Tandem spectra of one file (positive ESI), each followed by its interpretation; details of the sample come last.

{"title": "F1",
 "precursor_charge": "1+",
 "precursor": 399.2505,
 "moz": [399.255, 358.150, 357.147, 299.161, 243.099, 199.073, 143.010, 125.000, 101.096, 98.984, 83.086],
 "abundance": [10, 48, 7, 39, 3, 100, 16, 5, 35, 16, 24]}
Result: Fragments with one fitting formula: 101.096 C6H13O+, 83.086 C6H11+. Elutes at 630 s.

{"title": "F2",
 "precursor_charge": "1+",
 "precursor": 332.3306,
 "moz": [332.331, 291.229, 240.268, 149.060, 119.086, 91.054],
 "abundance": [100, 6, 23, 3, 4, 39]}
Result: Fragments with one fitting formula: 119.086 C9H11+, 91.054 C7H7+. Often a marker: 91.054 (benzyl or tropylium); isomers are possible. Elutes at 631 s.

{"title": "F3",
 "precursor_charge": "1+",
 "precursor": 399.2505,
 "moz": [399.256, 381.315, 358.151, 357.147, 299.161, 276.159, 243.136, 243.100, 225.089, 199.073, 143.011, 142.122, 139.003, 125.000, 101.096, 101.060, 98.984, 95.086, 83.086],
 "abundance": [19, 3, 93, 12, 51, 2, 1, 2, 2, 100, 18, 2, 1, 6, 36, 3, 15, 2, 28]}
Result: Fragments with one fitting formula: 101.096 C6H13O+, 83.086 C6H11+. Elutes at 636 s.

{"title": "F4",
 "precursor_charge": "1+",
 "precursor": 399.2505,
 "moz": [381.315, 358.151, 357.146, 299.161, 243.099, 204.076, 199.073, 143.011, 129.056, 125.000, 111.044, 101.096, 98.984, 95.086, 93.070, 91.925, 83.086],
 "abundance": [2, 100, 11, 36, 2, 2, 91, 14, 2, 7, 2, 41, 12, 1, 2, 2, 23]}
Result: Fragments with one fitting formula: 101.096 C6H13O+, 83.086 C6H11+. Elutes at 643 s.

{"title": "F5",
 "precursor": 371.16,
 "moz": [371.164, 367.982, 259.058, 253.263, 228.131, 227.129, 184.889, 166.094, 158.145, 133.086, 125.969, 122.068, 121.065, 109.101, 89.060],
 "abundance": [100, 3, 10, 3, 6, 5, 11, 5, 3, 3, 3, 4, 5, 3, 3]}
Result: Fragments with one fitting formula: 133.086 C6H13O3+, 121.065 C8H9O+, 109.101 C8H13+, 89.060 C4H9O2+. Often a marker: 133.086 (polyethylene glycol unit), 89.060 (polyethylene glycol unit); isomers are possible. Elutes at 646 s.

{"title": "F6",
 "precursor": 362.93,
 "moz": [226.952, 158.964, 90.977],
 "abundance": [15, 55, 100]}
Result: Probably not a sample metabolite as such: salt cluster ion, C2H9O10SNa6+. Estimated probability 0.97. Elutes at 646 s.

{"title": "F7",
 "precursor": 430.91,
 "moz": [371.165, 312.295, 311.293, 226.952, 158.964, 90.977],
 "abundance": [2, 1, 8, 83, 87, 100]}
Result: Reads as inorganic or metal-containing ion. Estimated probability 0.80. Elutes at 646 s.

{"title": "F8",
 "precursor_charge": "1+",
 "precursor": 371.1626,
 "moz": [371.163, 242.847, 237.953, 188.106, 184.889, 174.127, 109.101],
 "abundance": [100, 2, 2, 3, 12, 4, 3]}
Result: Reads as siloxane background ion. A better scan would help confirm this. Estimated probability 0.93. Elutes at 652 s.

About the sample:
Source given for the study: environmental samples
Acquired on: Q Exactive
Study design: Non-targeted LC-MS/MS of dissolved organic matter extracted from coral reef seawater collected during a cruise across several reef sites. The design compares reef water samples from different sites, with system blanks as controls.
This injection: extract: PPL solid phase extraction; setting: coral reef; material: coral reef seawater dissolved organic matter
Project: Coral Reef DOM - HRAMP
